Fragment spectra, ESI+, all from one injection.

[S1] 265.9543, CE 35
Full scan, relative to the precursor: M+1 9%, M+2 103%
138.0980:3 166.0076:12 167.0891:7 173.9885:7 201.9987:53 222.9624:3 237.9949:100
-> Likely inorganic or metal-containing ion. This scan alone may not settle the call. RT = 56.9 min

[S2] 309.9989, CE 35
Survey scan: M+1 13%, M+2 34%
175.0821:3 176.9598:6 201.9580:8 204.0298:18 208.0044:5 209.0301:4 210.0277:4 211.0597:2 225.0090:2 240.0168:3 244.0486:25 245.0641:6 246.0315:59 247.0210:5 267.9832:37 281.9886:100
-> Likely inorganic or metal-containing ion. This scan alone may not settle the call. RT = 56.9 min

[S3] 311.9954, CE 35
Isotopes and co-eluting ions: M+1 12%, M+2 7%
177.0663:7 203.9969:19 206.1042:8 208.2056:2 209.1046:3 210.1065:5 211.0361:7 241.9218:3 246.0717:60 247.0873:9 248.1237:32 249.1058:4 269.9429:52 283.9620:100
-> Likely inorganic or metal-containing ion. This scan alone may not settle the call. RT = 56.9 min

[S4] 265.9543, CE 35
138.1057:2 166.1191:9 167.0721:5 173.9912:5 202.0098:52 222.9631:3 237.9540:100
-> Likely inorganic or metal-containing ion. This scan alone may not settle the call. RT = 56.9 min

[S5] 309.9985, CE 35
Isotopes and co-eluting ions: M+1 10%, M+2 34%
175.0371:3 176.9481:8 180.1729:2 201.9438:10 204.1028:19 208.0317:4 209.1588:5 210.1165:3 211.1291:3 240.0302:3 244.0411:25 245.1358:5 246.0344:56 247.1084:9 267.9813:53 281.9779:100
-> Likely inorganic or metal-containing ion. This scan alone may not settle the call. RT = 56.9 min

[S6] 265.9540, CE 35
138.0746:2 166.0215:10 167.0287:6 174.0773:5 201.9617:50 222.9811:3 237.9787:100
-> Likely inorganic or metal-containing ion. RT = 56.9 min

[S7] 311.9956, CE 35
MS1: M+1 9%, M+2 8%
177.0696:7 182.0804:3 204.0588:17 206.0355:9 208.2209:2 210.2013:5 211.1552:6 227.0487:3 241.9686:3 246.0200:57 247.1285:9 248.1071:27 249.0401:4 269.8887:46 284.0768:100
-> Likely metal adduct ion. This scan alone may not settle the call. RT = 57.0 min

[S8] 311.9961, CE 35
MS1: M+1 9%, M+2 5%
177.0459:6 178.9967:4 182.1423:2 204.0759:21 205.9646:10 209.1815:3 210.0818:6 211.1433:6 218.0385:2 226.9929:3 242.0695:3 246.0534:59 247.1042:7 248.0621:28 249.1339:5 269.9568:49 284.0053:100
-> Likely inorganic or metal-containing ion. This scan alone may not settle the call. RT = 57.0 min

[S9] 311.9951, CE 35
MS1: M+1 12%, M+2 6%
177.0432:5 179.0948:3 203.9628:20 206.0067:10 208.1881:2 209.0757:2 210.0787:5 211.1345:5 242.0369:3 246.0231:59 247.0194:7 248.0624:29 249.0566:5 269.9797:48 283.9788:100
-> Likely inorganic or metal-containing ion. This scan alone may not settle the call. RT = 56.9 min

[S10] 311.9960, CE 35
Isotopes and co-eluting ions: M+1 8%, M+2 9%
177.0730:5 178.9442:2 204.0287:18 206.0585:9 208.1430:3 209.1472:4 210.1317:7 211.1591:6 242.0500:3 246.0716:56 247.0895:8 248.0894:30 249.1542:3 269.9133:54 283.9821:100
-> Likely inorganic or metal-containing ion. This scan alone may not settle the call. RT = 56.9 min

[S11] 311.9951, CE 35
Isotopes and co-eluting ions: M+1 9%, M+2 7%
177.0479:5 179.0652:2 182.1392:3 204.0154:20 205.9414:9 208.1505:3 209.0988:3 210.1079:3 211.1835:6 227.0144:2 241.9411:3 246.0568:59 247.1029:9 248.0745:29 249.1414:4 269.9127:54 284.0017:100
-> Likely inorganic or metal-containing ion. This scan alone may not settle the call. RT = 57.0 min

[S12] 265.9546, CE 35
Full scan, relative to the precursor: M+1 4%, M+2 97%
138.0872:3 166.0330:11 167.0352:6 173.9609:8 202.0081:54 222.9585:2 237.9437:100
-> Likely inorganic or metal-containing ion. This scan alone may not settle the call. RT = 57.0 min

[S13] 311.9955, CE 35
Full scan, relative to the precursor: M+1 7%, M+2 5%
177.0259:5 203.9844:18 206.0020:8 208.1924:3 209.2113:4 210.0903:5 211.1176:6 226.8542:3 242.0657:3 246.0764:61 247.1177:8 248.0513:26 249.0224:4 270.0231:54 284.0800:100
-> Likely metal adduct ion. This scan alone may not settle the call. RT = 56.9 min

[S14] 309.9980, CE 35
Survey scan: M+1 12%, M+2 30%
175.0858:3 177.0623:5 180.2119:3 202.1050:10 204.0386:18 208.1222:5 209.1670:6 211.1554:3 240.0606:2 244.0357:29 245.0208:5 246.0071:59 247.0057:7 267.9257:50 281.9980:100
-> Likely inorganic or metal-containing ion. This scan alone may not settle the call. RT = 56.9 min

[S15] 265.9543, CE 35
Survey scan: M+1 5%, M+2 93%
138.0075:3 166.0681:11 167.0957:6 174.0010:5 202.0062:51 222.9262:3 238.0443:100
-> Likely inorganic or metal-containing ion. This scan alone may not settle the call. RT = 57.0 min

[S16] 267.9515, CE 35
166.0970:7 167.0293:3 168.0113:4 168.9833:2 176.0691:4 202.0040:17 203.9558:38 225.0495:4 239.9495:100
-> Likely inorganic or metal-containing ion. This scan alone may not settle the call. RT = 56.9 min

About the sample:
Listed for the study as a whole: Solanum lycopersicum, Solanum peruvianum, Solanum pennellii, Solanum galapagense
Acquired on: LTQ-FT (Thermo Fisher Scientific)
Run details: tissue: fruit; cultivar: LA1589; organism: Solanum pimpinellifolium
Study: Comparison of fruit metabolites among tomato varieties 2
